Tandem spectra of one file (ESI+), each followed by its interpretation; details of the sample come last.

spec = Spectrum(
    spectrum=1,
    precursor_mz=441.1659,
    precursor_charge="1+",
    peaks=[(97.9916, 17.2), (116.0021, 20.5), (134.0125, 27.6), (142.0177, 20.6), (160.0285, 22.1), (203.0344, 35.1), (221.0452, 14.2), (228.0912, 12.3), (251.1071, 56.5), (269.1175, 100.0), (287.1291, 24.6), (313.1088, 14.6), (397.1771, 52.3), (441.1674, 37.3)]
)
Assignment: Probably not a sample metabolite as such: calcium adduct ion, CaC16H33O11+. Confidence 0.67. RT 1.1 min.

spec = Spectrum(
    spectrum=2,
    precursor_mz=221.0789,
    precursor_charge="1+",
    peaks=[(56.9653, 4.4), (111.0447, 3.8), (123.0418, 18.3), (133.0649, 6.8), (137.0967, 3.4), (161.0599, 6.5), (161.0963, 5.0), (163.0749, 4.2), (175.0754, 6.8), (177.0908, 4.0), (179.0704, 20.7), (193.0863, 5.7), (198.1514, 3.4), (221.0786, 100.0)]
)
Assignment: Best ion formula, uncertain: C10H14NaO4+. Possibly formed in the source. Confidence 0.79. RT 0.9 min.
Assigned peaks: 111.0447 C6H7O2+ | 123.0418 C5H8NaO2+ | 133.0649 C9H9O+ | 137.0967 C9H13O+ | 161.0599 C10H9O2+ | 163.0749 C10H11O2+ | 179.0704 C10H11O3+ | 221.0786 precursor

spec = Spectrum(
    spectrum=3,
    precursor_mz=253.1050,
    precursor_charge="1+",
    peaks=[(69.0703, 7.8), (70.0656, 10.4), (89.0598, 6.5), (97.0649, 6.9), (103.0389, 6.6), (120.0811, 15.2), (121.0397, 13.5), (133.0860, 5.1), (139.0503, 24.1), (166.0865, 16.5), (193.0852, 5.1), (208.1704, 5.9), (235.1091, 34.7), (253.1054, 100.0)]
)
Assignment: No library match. No formula scored well. Mass differences fit C2H4O2 to 193.0852. Small ions: 133.0860 C6H13O3+, 120.0811 C8H10N+, 103.0389 C4H7O3+, 97.0649 C6H9O+, 89.0598 C4H9O2+, 70.0656 C4H8N+, 69.0703 C5H9+. Possible markers: 120.0811 (phenylalanine immonium), 89.0598 (polyethylene glycol unit), 70.0656 (proline immonium). RT 0.8 min.

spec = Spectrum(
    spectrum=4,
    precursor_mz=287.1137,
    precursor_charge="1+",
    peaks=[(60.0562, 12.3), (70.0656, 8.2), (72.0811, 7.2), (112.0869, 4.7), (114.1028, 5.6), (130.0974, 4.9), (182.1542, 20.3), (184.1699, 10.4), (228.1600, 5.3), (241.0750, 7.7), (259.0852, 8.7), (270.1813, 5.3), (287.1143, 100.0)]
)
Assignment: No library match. No formula scored well. Small ions: 130.0974 C5H12N3O+, 114.1028 C5H12N3+, 112.0869 C5H10N3+, 72.0811 C4H10N+, 70.0656 C4H8N+. Possible markers: 70.0656 (proline immonium). RT 1.1 min.

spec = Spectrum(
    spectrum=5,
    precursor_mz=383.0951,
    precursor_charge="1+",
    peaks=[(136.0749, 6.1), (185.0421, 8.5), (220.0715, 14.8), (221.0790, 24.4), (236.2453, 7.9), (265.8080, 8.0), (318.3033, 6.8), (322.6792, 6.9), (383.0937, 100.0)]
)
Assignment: Best ion formula, uncertain: C15H20NaO10+. Confidence 0.70. RT 1.3 min.
Assigned peaks: 185.0421 C6H10NaO5+ | 220.0715 C10H13NaO4+• | 221.0790 C10H14NaO4+ | 383.0937 precursor

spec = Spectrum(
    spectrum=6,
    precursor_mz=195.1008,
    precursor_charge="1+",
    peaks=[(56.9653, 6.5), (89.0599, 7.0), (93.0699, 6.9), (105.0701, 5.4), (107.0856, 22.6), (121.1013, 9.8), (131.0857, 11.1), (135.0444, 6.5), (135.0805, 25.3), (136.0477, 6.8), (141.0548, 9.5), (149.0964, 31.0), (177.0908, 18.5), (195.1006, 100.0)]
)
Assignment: Ion C11H15O3+, likely [M+H]+ of C11H14O3; structure open. Confidence 0.85. RT 1.2 min.
Candidates for C11H14O3 [M+H]+, with the chance of each: Galiellalactone, CC1C=C2C(=O)OC3CCC(C1)C23O: 0.18 | Dehydrololiolide, (R)-, CC1(C)CC(=O)CC2(C)OC(=O)C=C12: 0.06 | 4a,5-dimethyl-4,5,6,7-tetrahydroisochromene-1,3-dione, CC1CCC=C2C(=O)OC(=O)CC21C: 0.04 | 8-methyl-2-oxatricyclo[6.3.0.01,5]undecane-3,9-dione, CC12CCC3CC(=O)OC31CCC2=O: 0.03 | not listed: 0.69
Assigned peaks: 93.0699 C7H9+ | 105.0701 C8H9+ | 107.0856 C8H11+ | 121.1013 C9H13+ | 131.0857 C10H11+ | 135.0444 C8H7O2+ | 135.0805 C9H11O+ | 141.0548 C7H9O3+ | 149.0964 C10H13O+ | 177.0908 C11H13O2+ | 195.1006 precursor

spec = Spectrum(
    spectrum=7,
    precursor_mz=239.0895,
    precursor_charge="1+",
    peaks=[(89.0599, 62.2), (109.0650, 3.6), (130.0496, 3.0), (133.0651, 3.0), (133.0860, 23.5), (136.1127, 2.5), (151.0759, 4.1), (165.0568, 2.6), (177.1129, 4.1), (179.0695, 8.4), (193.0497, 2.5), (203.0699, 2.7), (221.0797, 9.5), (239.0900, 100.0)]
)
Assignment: Ion C10H16NaO5+, likely [M+Na]+ of C10H16O5; structure open. This scan alone may not settle the call. Confidence 0.86. RT 0.9 min.
Assigned peaks: 89.0599 C4H9O2+ | 109.0650 C7H9O+ | 133.0651 C9H9O+ | 133.0860 C6H13O3+ | 151.0759 C9H11O2+ | 221.0797 C10H14NaO4+ | 239.0900 precursor

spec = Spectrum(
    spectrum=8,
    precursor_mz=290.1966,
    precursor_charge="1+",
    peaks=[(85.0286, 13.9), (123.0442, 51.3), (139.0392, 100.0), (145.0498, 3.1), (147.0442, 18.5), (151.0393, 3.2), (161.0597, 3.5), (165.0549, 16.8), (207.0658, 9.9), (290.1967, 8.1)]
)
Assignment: Best ion formula, uncertain: C14H28NO5+. This spectrum alone may not be enough to confirm it. Confidence 0.62. RT 1.4 min.
Assigned peaks: 85.0286 C4H5O2+ | 123.0442 C7H7O2+ | 139.0392 C7H7O3+ | 147.0442 C9H7O2+ | 290.1967 precursor

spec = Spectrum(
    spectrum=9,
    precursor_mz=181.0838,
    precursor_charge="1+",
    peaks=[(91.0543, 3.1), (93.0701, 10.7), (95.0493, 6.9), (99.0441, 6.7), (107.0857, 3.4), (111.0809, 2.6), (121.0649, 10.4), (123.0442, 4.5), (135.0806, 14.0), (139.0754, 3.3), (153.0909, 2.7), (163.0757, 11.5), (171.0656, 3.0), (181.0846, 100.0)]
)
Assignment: Best ion formula, uncertain: C8H14NaO3+. This spectrum alone may not be enough to confirm it. Confidence 0.72. RT 1.0 min.
Assigned peaks: 91.0543 C7H7+ | 93.0701 C7H9+ | 95.0493 C6H7O+ | 99.0441 C5H7O2+ | 107.0857 C8H11+ | 111.0809 C7H11O+ | 121.0649 C8H9O+ | 139.0754 C8H11O2+ | 181.0846 precursor

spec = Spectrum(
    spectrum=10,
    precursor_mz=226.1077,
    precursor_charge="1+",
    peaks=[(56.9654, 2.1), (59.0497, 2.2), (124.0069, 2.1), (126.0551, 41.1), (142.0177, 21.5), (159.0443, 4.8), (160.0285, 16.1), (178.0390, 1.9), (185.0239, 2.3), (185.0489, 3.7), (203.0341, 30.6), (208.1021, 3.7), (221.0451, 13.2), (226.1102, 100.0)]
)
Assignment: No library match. No formula scored well. Small ions: 126.0551 C6H8NO2+, 59.0497 C3H7O+. RT 1.2 min.

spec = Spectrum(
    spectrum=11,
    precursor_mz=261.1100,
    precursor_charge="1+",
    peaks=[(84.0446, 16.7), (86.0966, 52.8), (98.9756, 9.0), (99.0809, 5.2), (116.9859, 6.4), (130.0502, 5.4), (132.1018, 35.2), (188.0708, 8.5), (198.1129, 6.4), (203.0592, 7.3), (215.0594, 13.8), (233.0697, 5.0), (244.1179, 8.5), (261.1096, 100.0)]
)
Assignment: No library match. No formula scored well. Small ions: 132.1018 C6H14NO2+, 130.0502 C5H8NO3+, 99.0809 C6H11O+, 86.0966 C5H12N+, 84.0446 C4H6NO+. Possible markers: 86.0966 (leucine or isoleucine immonium), 84.0446 (glutamate or glutamine fragment). RT 1.0 min.

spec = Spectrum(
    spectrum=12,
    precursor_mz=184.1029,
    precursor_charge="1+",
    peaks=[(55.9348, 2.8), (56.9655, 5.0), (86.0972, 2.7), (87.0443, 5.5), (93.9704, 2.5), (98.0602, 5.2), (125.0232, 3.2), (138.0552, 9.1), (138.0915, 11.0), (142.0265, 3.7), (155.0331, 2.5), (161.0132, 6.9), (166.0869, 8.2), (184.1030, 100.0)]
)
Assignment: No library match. No formula scored well. RT 0.9 min.

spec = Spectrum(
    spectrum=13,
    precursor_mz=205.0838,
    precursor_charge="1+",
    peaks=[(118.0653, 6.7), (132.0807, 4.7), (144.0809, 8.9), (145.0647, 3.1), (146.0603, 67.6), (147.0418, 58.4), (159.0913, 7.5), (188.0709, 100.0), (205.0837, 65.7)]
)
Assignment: Best ion formula, uncertain: C10H14NaO3+. This scan alone may not settle the call. Some main peaks are unassigned, so the spectrum may be mixed. RT 1.0 min.

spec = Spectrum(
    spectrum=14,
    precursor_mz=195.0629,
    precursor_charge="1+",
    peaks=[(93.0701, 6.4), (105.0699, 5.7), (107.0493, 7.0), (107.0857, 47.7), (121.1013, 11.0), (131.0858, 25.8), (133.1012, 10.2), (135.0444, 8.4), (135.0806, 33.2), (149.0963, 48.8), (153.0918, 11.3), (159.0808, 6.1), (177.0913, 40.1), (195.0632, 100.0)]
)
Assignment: Best ion formula, uncertain: C8H12NaO4+. RT 1.1 min.

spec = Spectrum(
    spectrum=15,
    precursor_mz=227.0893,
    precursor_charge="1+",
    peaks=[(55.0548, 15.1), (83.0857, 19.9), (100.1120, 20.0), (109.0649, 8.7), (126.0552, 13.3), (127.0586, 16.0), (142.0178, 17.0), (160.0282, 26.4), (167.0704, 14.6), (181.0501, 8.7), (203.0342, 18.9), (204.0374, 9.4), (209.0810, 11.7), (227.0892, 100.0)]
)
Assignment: Best ion formula, uncertain: C9H16NaO5+. This scan alone may not settle the call. RT 1.1 min.

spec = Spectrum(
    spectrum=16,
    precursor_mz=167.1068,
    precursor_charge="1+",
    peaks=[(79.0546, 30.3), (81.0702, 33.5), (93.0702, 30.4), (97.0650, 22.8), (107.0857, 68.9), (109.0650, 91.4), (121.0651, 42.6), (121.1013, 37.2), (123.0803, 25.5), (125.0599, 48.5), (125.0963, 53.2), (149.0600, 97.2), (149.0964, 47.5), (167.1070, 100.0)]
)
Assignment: Ion C10H15O2+, likely [M+H]+ of C10H14O2; structure open. Confidence 0.84. RT 0.9 min.
Assigned peaks: 79.0546 C6H7+ | 81.0702 C6H9+ | 93.0702 C7H9+ | 97.0650 C6H9O+ | 107.0857 C8H11+ | 109.0650 C7H9O+ | 121.0651 C8H9O+ | 121.1013 C9H13+ | 123.0803 C8H11O+ | 125.0599 C7H9O2+ | 125.0963 C8H13O+ | 149.0964 C10H13O+ | 167.1070 precursor

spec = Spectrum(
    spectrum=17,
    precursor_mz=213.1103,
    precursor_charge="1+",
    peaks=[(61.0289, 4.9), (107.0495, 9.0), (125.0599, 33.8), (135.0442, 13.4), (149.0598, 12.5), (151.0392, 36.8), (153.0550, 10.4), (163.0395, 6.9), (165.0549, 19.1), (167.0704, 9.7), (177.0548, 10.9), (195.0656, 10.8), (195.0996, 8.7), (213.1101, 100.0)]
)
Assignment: Best ion formula, uncertain: C9H18NaO4+. This spectrum alone may not be enough to confirm it. RT 0.9 min.

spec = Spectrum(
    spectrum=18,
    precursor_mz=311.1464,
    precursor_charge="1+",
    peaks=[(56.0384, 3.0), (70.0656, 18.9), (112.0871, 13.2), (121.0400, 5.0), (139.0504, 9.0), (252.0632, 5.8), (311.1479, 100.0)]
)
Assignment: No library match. Tentative formulas, best first: C12H19N6O4+ (score 0.24, explains 76%). Small ions: 139.0504 C6H7N2O2+, 112.0871 C5H10N3+, 70.0656 C4H8N+. Possible markers: 70.0656 (proline immonium). RT 0.9 min.

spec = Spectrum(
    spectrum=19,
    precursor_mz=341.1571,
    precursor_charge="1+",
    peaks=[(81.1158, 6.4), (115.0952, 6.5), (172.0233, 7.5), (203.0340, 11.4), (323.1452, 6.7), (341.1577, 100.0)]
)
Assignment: Ion formula C15H26NaO7+; adduct and structure open. This scan alone may not settle the call. RT 1.3 min.

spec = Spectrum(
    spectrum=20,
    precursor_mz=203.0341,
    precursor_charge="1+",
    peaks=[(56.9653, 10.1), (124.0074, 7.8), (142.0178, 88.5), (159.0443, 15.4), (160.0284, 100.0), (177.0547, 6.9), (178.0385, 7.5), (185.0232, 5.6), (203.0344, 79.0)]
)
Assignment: Probably not a sample metabolite as such: calcium adduct ion, CaC5H11N2O4+. Confidence 0.81. RT 1.1 min.

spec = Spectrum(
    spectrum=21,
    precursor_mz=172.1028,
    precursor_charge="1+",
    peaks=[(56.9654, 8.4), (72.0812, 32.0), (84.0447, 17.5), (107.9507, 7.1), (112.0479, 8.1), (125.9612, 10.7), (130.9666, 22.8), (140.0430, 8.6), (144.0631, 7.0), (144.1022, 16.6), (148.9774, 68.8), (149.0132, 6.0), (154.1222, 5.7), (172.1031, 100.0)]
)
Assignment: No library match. No formula scored well. RT 1.4 min.

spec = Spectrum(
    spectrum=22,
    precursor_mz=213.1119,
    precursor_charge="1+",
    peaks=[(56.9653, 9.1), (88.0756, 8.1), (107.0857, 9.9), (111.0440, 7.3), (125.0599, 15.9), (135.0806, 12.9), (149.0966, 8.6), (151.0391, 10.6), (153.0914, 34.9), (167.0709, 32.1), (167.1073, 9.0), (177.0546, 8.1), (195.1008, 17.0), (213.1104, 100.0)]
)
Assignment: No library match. No formula scored well. Mass differences fit H2O to 195.1008, CH2O2 to 167.1073, C2H6O to 167.0709, C2H4O2 to 153.0914. Small ions: 167.1073 C10H15O2+, 167.0709 C9H11O3+, 153.0914 C9H13O2+, 149.0966 C10H13O+, 135.0806 C9H11O+, 125.0599 C7H9O2+, 111.0440 C6H7O2+, 107.0857 C8H11+, 88.0756 C4H10NO+. RT 1.4 min.

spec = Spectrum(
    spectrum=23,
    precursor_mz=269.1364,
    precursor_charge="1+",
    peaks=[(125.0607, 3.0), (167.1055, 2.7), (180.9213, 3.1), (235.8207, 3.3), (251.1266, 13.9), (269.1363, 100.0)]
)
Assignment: Best ion formula, uncertain: C12H22NaO5+. This scan alone may not settle the call. Confidence 0.87. RT 1.4 min.
Assigned peaks: 125.0607 C7H9O2+ | 167.1055 C8H16NaO2+ | 251.1266 C12H20NaO4+ | 269.1363 precursor

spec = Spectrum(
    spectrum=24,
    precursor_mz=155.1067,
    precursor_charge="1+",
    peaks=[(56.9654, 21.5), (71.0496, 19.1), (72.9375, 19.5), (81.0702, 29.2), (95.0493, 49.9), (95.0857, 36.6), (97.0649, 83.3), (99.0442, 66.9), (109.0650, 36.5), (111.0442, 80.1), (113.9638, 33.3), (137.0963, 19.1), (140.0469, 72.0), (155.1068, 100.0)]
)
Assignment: Ion C9H15O2+, likely [M+H]+ of C9H14O2; structure open. Confidence 0.83. RT 1.0 min.
Assigned peaks: 71.0496 C4H7O+ | 81.0702 C6H9+ | 95.0493 C6H7O+ | 95.0857 C7H11+ | 97.0649 C6H9O+ | 99.0442 C5H7O2+ | 109.0650 C7H9O+ | 111.0442 C6H7O2+ | 137.0963 C9H13O+ | 155.1068 precursor

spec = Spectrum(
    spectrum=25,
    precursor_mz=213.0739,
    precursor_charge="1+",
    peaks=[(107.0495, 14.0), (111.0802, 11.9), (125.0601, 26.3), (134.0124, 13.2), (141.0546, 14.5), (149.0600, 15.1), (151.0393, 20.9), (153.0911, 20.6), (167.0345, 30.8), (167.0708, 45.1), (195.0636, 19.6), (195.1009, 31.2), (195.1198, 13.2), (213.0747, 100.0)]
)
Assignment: Best ion formula, uncertain: C10H13O5+. Confidence 0.85. RT 1.2 min.
Assigned peaks: 107.0495 C7H7O+ | 111.0802 C7H11O+ | 125.0601 C7H9O2+ | 141.0546 C7H9O3+ | 149.0600 C9H9O2+ | 151.0393 C8H7O3+ | 167.0345 C8H7O4+ | 167.0708 C9H11O3+ | 213.0747 precursor

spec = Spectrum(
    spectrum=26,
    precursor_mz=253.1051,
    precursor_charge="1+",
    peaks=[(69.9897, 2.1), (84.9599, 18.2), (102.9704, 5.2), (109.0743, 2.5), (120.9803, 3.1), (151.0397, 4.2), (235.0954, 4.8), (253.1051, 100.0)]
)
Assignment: Likely inorganic or metal-containing ion. Confidence 0.80. RT 1.4 min.

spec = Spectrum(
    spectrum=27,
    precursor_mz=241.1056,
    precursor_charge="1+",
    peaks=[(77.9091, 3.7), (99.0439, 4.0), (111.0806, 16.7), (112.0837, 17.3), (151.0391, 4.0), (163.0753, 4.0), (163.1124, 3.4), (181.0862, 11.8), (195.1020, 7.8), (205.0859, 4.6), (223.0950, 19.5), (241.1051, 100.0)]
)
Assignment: Best ion formula, uncertain: C10H18NaO5+. This scan alone may not settle the call. Confidence 0.67. RT 1.4 min.
Assigned peaks: 99.0439 C5H7O2+ | 111.0806 C7H11O+ | 163.0753 C10H11O2+ | 181.0862 C10H13O3+ | 223.0950 C10H16NaO4+ | 241.1051 precursor

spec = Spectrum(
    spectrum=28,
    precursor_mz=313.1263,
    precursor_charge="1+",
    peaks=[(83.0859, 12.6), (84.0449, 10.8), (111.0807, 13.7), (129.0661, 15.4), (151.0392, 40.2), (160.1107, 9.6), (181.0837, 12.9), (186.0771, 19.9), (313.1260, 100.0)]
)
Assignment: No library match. Tentative formulas, best first: C11H17N6O5+ (score 0.13, explains 90%). Mass differences fit C5H8O4 to 181.0837. Small ions: 129.0661 C5H9N2O2+, 111.0807 C7H11O+, 84.0449 C4H6NO+, 83.0859 C6H11+. Possible markers: 84.0449 (glutamate or glutamine fragment). RT 1.4 min.

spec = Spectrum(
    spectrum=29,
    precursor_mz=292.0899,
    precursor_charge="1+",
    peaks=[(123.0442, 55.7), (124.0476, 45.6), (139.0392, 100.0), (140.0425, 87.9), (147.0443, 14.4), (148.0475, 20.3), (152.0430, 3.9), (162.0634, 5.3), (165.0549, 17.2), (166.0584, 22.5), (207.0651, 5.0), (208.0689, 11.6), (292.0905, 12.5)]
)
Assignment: Best ion formula, uncertain: C15H15O6+. The selected precursor is its M+1 isotope peak. RT 1.4 min.

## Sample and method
Organism: Homo sapiens
Mass spectrometer: Q Exactive
Preparation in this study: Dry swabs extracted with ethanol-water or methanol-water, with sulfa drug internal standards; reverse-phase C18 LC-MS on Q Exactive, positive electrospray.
Sample: clinical group: Staphylococcus aureus device infection; time: day 17; treatment: bacteriophage therapy with antibiotics; extract: ethanol-water (1:1); material: skin swab; method: C18 reverse phase, positive ESI, Q Exactive
Project: Bacteriophage
